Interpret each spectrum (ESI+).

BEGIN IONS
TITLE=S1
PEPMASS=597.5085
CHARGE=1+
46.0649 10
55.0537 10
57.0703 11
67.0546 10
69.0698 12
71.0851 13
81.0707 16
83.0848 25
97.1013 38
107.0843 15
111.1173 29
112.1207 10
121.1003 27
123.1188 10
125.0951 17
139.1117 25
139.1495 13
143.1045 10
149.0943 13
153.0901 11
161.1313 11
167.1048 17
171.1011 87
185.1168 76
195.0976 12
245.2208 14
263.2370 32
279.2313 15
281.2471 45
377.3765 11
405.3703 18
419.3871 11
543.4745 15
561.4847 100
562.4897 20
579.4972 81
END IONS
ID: Precursor loses H2O to 579.4972, 2 H2O to 561.4847, 3 H2O to 543.4745. Small ions: 171.1011 C9H15O3+, 139.1117 C9H15O+, 97.1013 C7H13+, 71.0851 C5H11+, 69.0698 C5H9+, 67.0546 C5H7+, 57.0703 C4H9+, 55.0537 C4H7+, 46.0649 C2H8N+. No formula scored well. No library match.

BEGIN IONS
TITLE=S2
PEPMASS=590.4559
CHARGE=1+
86.0954 3
104.1067 97 C5H14NO+
124.9989 4 C2H6O4P+
171.0993 3
184.0728 4 C5H15NO4P+
590.4526 100 precursor
END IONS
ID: Tentatively the lipid LPC O-24:2 (C32H64NO6P, [M+H]+). Estimated probability 0.65.

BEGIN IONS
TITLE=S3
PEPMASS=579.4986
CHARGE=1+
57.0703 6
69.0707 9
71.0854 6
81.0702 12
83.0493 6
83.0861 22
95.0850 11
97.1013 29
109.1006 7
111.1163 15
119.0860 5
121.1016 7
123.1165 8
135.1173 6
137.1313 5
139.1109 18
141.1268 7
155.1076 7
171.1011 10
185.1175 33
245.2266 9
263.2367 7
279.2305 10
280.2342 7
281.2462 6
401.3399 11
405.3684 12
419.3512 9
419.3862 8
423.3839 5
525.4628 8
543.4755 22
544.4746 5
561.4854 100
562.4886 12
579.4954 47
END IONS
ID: Precursor loses H2O to 561.4854, 2 H2O to 543.4755. Small ions: 171.1011 C9H15O3+, 141.1268 C9H17O+, 123.1165 C9H15+, 111.1163 C8H15+, 109.1006 C8H13+, 97.1013 C7H13+, 95.0850 C7H11+, 83.0493 C5H7O+, 81.0702 C6H9+, 71.0854 C5H11+. No formula scored well. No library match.

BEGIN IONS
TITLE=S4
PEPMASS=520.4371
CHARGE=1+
57.0703 18 C4H9+
69.0692 16 C5H9+
71.0859 10 C5H11+
81.0696 24 C6H9+
93.0697 14 C7H9+
95.0846 16 C7H11+
97.1002 27 C7H13+
102.1261 12
104.1075 11
107.0839 11
109.1010 16 C8H13+
123.1168 15 C9H15+
135.1170 23 C10H15+
137.1314 18 C10H17+
161.1313 10 C12H17+
163.1471 16 C12H19+
175.1493 11
181.1204 16
184.0733 27 C9H12O4+•
187.1465 31
201.1615 12
205.1588 30 C14H21O+
223.1699 31 C14H23O2+
233.2267 19 C17H29+
249.1823 13
249.9503 15
251.2007 37 C16H27O2+
277.1799 11 C17H25O3+
279.2298 17
319.2602 15
391.2823 16
395.1024 14
467.3875 40 C32H51O2+
485.3974 31 C32H53O3+
503.4087 100 C32H55O4+
504.4147 11
END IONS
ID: C32H58NO4+; most likely C32H54O4 as [M+NH4]+. No structure assigned. Estimated probability 0.84.
Chance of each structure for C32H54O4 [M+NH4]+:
- 11% C=C1C(=CC=C2CCCC3(C)C2CCC3C(CCCC(C)(C)O)CCCC(C)(C)O)CC(O)CC1O
- 7% CCCCCCCC(=O)OC1CCC2(C)C(CCC3C2CCC2(C)C(C(C)CCC(=O)O)CCC32)C1
- 5% CCC=CCC=CCC=CCC=CCCC(=O)OC(CCCCCCCC)CCCCCCC(=O)O
- 5% CCCCCC=CCC=CCC=CCC=CCCCCCCCC(=O)OC(CCCCC)CC(=O)O (in silico)
- 72% none of these

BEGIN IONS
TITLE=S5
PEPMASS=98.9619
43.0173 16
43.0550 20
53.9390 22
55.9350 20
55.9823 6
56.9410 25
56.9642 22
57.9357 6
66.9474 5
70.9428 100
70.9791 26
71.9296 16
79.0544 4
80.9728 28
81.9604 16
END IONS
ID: Reads as inorganic or metal-containing ion. Estimated probability 0.80.

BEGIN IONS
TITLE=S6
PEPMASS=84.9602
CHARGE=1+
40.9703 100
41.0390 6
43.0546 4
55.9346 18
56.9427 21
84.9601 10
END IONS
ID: Reads as inorganic or metal-containing ion. Estimated probability 0.80.

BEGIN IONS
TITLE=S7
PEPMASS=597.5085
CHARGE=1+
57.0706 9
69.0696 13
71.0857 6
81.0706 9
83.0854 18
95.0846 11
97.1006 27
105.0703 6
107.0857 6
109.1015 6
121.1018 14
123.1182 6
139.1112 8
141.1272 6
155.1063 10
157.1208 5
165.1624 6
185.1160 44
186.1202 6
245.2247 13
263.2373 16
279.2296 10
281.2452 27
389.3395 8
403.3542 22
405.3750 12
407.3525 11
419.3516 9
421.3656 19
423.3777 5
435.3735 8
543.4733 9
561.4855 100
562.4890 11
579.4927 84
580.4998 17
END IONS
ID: Precursor loses 2 H2O to 561.4855. Small ions: 155.1063 C9H15O2+, 141.1272 C9H17O+, 139.1112 C9H15O+, 109.1015 C8H13+, 107.0857 C8H11+, 83.0854 C6H11+, 71.0857 C5H11+, 69.0696 C5H9+. No formula scored well. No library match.

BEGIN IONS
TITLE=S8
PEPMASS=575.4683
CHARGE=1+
57.0699 8 C4H9+
67.0546 14 C5H7+
69.0701 8 C5H9+
81.0693 15 C6H9+
83.0851 13 C6H11+
95.0860 14 C7H11+
97.1008 8 C7H13+
99.0798 10 C6H11O+
109.1006 8 C8H13+
123.1172 6 C9H15+
133.1000 10
155.1062 5 C9H15O2+
157.0834 24
171.1023 27 C9H15O3+
175.1475 7 C13H19+
195.1387 5 C12H19O2+
217.1967 6
265.2155 28 C17H29O2+
277.2121 6
279.2323 8 C18H31O2+
289.2164 5 C19H29O2+
291.2302 9
293.2426 6
387.3544 5
389.3410 27 C26H45O2+
403.3575 16 C27H47O2+
413.3387 6
431.3512 5 C28H47O3+
441.2948 13
461.3607 17 C29H49O4+
475.3759 18
521.4332 11 C36H57O2+
539.4447 43 C36H59O3+
557.4545 100 C36H61O4+
558.4586 10
575.4632 63 precursor
END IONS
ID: Ion formula probably C36H63O5+. Estimated probability 0.83.

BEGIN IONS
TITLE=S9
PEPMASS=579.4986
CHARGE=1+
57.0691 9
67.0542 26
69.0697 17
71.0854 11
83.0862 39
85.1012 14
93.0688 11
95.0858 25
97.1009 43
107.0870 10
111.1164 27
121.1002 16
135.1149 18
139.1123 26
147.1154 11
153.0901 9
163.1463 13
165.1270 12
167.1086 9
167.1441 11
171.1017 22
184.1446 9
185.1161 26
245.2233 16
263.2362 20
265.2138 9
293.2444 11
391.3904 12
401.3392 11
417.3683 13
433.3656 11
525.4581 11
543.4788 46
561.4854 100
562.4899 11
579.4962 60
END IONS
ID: Precursor loses H2O to 561.4854. Small ions: 171.1017 C9H15O3+, 165.1270 C11H17O+, 111.1164 C8H15+, 97.1009 C7H13+, 95.0858 C7H11+, 85.1012 C6H13+, 71.0854 C5H11+, 69.0697 C5H9+, 67.0542 C5H7+. No formula scored well. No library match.

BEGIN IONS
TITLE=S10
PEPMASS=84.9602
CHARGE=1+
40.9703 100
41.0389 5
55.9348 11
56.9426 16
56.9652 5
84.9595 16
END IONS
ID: Reads as inorganic or metal-containing ion. Estimated probability 0.80.

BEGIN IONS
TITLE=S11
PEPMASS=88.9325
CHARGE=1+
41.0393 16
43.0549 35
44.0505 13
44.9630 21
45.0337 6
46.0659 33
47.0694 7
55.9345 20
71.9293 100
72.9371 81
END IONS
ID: Likely iron adduct ion: FeHO2+. Estimated probability 0.97.

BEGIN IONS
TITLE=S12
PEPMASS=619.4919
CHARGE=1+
339.2495 21 C18H36NaO4+
340.2531 2
619.4897 100 precursor
END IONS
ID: Ion formula probably C36H68NaO6+. Estimated probability 0.61.

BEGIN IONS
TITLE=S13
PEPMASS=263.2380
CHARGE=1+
43.0549 20 C3H7+
45.0335 7 C2H5O+
55.0550 25 C4H7+
57.0702 27 C4H9+
67.0545 83 C5H7+
69.0707 34 C5H9+
71.0861 11 C5H11+
79.0536 15 C6H7+
81.0697 100 C6H9+
83.0856 19 C6H11+
87.9803 9
91.0527 14
93.0709 31
95.0857 71 C7H11+
97.0653 14 C6H9O+
105.0694 22 C8H9+
109.1010 38 C8H13+
111.0805 11 C7H11O+
119.0859 27 C9H11+
121.1003 23 C9H13+
123.0780 16
123.1165 25 C9H15+
125.0980 8
133.0998 46
135.1180 13
137.1329 16 C10H17+
147.1163 13 C11H15+
151.1077 8
157.8735 25
161.1317 17 C12H17+
165.1620 15
173.8668 7
175.1494 9
201.8676 21
245.2239 19
263.2367 16 precursor
END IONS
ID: Composition C18H31O+; not identified further. Likely class: Fatty Acyls. Estimated probability 1.00.

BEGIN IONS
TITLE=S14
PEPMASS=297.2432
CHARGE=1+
43.0543 26 C3H7+
55.0546 20 C4H7+
57.0334 9 C3H5O+
57.0708 21 C4H9+
67.0550 71 C5H7+
69.0335 9 C4H5O+
69.0700 54 C5H9+
71.0855 11 C5H11+
79.0540 12 C6H7+
81.0695 94 C6H9+
83.0489 18 C5H7O+
83.0858 54 C6H11+
85.0651 12 C5H9O+
85.1028 13
93.0698 51 C7H9+
95.0860 100 C7H11+
97.0650 18 C6H9O+
97.1014 55 C7H13+
105.0703 11 C8H9+
107.0851 39 C8H11+
109.1003 33 C8H13+
111.1159 15 C8H15+
117.0720 8
121.1011 28 C9H13+
123.1170 26 C9H15+
125.0961 25 C8H13O+
131.0871 8
135.1159 29 C10H15+
139.1097 11
149.1334 12
153.1266 17 C10H17O+
177.1268 9
179.1454 9
195.1383 9 C12H19O2+
261.2209 13 C18H29O+
279.2340 12
END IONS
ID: Tentatively the lipid FA 18:1;O2 (C18H34O4, [M+H-H2O]+). Estimated probability 0.53.

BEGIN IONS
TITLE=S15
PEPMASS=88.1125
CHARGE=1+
41.0392 43 C3H5+
43.0548 56 C3H7+
44.0220 4
44.0499 19 C2H6N+
46.0655 100 C2H8N+
55.9350 13
55.9564 11
58.0649 10 C3H8N+
59.9303 9
60.0805 5 C3H10N+
69.9332 6
70.9430 4
71.9294 5
END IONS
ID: C5H14N+; most likely C5H13N as [M+H]+. No structure assigned. Likely class: Organonitrogen compounds. Estimated probability 0.89.
Chance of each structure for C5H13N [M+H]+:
- 16% N-ethylpropan-1-amine, CCCNCC
- 8% N,N-dimethylpropan-1-amine, CCCN(C)C
- 4% N-ethylpropan-2-amine, CCNC(C)C
- 3% methanidyl-methyl-propan-2-ylazanium, [CH2-][NH+](C)C(C)C
- 69% none of these

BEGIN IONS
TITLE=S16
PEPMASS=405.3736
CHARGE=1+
43.0541 10 C3H7+
57.0706 51 C4H9+
60.0813 7
67.0542 34 C5H7+
69.0702 13 C5H9+
71.0858 42 C5H11+
72.0874 9
81.0700 60 C6H9+
83.0855 20 C6H11+
85.0998 9
95.0857 37 C7H11+
97.0650 11 C6H9O+
107.0833 7
109.1025 26
111.1172 11 C8H15+
123.1144 10
125.1337 7
137.1324 15 C10H17+
149.0218 13
149.1330 9 C11H17+
151.1467 12
165.1630 13 C12H21+
179.1797 11 C13H23+
209.1535 16 C13H21O2+
210.1567 8
213.1625 7
235.2381 7
249.2538 18
263.2706 8
279.2316 22 C18H31O2+
293.2440 10
307.2616 13
314.1331 8
321.2744 9
387.0727 8
405.3718 100 precursor
END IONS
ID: C27H49O2+; most likely C27H48O2 as [M+H]+. No structure assigned. Likely class: Fatty Acyls. Estimated probability 0.84.

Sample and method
Organism or sample type: Homo sapiens
MS platform: 6545 Q-TOF LC/MS
Study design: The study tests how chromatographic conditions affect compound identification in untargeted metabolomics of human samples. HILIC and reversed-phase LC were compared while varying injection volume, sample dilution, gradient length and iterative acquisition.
Dose: 05 uL injection
Data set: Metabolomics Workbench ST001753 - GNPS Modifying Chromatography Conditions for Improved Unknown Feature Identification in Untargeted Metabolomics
Keywords: GNPS
Accession: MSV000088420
